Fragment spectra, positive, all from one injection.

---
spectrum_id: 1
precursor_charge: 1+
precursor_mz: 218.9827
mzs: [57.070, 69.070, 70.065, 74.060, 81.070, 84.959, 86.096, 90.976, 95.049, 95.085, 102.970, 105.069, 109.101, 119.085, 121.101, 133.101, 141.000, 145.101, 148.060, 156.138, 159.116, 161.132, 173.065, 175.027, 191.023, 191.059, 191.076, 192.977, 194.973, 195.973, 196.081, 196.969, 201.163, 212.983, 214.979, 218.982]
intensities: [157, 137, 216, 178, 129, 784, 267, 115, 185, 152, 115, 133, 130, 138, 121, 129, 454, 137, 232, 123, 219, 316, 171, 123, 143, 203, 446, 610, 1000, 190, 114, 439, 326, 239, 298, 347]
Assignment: No confident formula. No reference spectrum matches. It comes off at 5.8 min.

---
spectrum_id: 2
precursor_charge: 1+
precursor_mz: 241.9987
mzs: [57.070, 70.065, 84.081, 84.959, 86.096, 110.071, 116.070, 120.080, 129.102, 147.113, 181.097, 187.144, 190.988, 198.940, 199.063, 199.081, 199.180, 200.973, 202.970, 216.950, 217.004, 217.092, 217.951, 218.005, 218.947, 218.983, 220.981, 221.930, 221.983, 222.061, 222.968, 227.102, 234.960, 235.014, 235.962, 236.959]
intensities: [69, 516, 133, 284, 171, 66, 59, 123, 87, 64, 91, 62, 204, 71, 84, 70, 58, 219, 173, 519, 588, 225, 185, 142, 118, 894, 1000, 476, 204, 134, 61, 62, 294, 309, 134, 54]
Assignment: Likely inorganic or metal-containing ion. A better scan would help confirm this. Estimated probability 0.78. It comes off at 5.8 min.

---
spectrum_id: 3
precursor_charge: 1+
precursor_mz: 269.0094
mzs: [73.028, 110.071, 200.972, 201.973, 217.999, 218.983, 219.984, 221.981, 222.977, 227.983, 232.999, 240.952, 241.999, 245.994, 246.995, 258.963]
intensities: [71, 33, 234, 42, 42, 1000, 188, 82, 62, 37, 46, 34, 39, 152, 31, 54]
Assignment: Likely iron adduct ion: FeC7H16NO4Cl+. Estimated probability 0.79. It comes off at 5.8 min.

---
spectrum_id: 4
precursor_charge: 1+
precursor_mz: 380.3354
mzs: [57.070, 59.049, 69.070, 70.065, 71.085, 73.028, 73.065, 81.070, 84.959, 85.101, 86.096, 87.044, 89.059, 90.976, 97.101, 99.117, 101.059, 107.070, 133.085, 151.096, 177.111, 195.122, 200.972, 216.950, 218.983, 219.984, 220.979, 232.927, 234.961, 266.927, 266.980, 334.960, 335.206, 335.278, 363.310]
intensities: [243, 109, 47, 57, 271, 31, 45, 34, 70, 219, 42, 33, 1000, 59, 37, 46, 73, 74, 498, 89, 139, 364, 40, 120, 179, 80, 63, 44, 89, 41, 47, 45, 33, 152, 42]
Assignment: [M+NH4]+ of C20H42O5; probably 3,6,9,12-Tetraoxatetracosan-1-ol, CCCCCCCCCCCCOCCOCCOCCOCCO or a near isomer. Likely class: Organooxygen compounds. Estimated probability 0.77. It comes off at 5.8 min.
Candidates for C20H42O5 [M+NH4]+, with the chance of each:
3,6,9,12-Tetraoxatetracosan-1-ol, CCCCCCCCCCCCOCCOCCOCCOCCO: 77%
2-[2-[2-[2-(5-methylundecoxy)ethoxy]ethoxy]ethoxy]ethanol, CCCCCCC(C)CCCCOCCOCCOCCOCCO: 5%
something else: 18%
Peak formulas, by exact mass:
57.070 = C4H9+
59.049 = C3H7O+
69.070 = C5H9+
71.085 = C5H11+
73.065 = C4H9O+
85.101 = C6H13+
99.117 = C7H15+
101.059 = C5H9O2+
107.070 = C4H11O3+
151.096 = C6H15O4+
195.122 = C8H19O5+
335.278 = C18H39O5+ (C2H7N lost)
363.310 = C20H43O5+ (NH3 lost)

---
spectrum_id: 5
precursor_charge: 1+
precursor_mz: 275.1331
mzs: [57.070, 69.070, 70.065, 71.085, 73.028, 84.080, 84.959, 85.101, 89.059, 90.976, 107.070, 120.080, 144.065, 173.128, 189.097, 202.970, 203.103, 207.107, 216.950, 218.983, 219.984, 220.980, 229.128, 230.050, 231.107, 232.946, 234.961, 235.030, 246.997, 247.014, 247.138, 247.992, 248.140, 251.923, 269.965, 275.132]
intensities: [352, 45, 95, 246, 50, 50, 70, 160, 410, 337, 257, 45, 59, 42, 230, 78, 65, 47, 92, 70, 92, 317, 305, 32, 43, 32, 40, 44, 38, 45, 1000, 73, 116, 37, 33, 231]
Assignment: Mass differences fit CO to 247.138, CH2O2 to 229.128. Small ions: 144.065 C6H10NO3+, 107.070 C4H11O3+, 84.080 C5H10N+, 71.085 C5H11+, 70.065 C4H8N+, 57.070 C4H9+. No confident formula. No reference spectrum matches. It comes off at 5.8 min.

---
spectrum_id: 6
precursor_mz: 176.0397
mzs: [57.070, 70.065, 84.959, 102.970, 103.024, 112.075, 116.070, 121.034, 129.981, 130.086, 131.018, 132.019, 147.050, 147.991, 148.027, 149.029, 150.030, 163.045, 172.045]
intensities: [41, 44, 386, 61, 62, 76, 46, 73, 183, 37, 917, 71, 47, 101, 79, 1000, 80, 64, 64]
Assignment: Mass differences fit HCN to 149.029, CH3NO to 131.018. No confident formula. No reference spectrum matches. It comes off at 5.8 min.

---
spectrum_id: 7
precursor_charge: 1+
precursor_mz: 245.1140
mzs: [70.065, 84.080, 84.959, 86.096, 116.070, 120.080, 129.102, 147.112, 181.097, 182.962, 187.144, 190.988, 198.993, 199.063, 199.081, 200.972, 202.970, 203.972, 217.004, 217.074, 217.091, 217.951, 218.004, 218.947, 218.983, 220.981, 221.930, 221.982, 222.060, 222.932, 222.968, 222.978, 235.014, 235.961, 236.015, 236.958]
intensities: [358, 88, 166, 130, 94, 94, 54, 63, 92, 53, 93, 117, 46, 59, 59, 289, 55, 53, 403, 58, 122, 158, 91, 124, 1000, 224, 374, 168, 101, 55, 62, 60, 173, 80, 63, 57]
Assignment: Small ions: 147.112 C6H15N2O2+, 129.102 C6H13N2O+, 120.080 C8H10N+, 116.070 C5H10NO2+, 86.096 C5H12N+, 84.080 C5H10N+, 70.065 C4H8N+. Often a marker: 70.065 (proline immonium); isomers are possible. No confident formula. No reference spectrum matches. It comes off at 5.8 min.

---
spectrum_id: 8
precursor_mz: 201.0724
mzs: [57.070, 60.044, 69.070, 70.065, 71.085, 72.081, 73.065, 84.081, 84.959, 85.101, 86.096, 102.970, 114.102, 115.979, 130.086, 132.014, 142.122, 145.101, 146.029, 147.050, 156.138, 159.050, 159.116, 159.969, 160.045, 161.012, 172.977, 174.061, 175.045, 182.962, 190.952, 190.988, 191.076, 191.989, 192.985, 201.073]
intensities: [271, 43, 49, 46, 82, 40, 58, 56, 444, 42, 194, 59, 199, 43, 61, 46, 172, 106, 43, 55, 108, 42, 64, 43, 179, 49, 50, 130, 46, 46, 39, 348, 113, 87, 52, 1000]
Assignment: Mass differences fit HCN to 174.061. Small ions: 73.065 C4H9O+, 71.085 C5H11+, 69.070 C5H9+, 57.070 C4H9+. No confident formula. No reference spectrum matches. It comes off at 5.8 min.

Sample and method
Source: Archangium primigenium
Mass spectrometer: Orbitrap Fusion
Method: Orbitrap Fusion
Title: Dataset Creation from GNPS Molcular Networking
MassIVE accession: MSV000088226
